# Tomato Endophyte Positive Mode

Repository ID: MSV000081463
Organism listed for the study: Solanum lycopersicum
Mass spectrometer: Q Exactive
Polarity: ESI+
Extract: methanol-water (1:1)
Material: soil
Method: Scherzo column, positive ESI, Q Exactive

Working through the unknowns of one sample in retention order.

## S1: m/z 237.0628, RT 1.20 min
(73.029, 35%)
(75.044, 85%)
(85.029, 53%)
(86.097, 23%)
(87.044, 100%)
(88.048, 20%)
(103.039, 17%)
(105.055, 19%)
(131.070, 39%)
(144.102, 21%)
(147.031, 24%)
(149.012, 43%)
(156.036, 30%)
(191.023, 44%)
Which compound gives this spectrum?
Low-mass fragments fit 105.055 C4H9O3+, 103.039 C4H7O3+, 87.044 C4H7O2+, 86.097 C5H12N+, 85.029 C4H5O2+, 75.044 C3H7O2+, 73.029 C3H5O2+.

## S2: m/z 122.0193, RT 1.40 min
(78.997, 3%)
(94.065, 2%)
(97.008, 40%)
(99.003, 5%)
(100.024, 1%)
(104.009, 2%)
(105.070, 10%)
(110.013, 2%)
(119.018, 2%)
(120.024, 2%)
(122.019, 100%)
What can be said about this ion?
Unassigned.

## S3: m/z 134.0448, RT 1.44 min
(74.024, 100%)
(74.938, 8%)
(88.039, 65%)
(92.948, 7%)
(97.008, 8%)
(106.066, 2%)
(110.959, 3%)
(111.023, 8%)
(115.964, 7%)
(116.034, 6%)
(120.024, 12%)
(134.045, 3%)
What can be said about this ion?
Tentatively Aspartic acid, NC(CC(=O)O)C(=O)O (C4H7NO4, [M+H]+). Class: Carboxylic acids and derivatives. A better scan would help confirm this.
Structure candidates for C4H7NO4 [M+H]+, most likely first: Aspartic acid, NC(CC(=O)O)C(=O)O, p=50%; none of these, p=50%
Peak assignments: m/z 74.024 C2H4NO2+ loss of C2H4O2; m/z 88.039 C3H6NO2+ loss of CH2O2; m/z 116.034 C4H6NO3+ loss of H2O; m/z 134.045 C4H8NO4+ (precursor)

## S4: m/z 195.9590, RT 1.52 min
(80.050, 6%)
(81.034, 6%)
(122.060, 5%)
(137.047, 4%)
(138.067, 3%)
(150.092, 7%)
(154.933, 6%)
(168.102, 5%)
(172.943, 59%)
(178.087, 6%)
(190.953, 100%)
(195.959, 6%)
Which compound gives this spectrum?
Likely inorganic or metal-containing ion.

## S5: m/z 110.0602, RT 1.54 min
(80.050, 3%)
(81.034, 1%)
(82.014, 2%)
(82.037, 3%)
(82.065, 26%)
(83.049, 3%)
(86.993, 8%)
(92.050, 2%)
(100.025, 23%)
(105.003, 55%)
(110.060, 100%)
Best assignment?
The ion is C6H8NO+.

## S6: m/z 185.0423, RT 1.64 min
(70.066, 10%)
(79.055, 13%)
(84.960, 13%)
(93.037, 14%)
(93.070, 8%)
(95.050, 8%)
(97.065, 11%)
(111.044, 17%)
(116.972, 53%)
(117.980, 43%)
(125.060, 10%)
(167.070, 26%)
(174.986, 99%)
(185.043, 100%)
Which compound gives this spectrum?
Best ion formula, uncertain: C6H10NaO5+. A better scan would help confirm this.

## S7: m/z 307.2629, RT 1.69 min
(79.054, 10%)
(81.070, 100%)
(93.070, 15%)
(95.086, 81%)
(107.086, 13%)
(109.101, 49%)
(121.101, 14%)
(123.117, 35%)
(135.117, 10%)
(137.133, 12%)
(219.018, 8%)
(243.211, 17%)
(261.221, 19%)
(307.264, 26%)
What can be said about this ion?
Ion C20H35O2+, likely [M+H]+ of C20H34O2; structure open. Class: Fatty Acyls.
Peak assignments: m/z 79.054 C6H7+; m/z 81.070 C6H9+; m/z 93.070 C7H9+; m/z 95.086 C7H11+; m/z 107.086 C8H11+; m/z 109.101 C8H13+; m/z 121.101 C9H13+; m/z 123.117 C9H15+; m/z 135.117 C10H15+; m/z 137.133 C10H17+; m/z 243.211 C18H27+ loss of C2H8O2; m/z 261.221 C18H29O+ loss of C2H6O; m/z 307.264 C20H35O2+ (precursor)

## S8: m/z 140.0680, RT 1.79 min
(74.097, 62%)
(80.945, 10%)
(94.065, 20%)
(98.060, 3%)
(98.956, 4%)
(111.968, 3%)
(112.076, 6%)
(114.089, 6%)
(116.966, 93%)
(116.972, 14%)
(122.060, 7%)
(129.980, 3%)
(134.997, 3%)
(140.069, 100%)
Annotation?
Likely inorganic or metal-containing ion. A better scan would help confirm this.
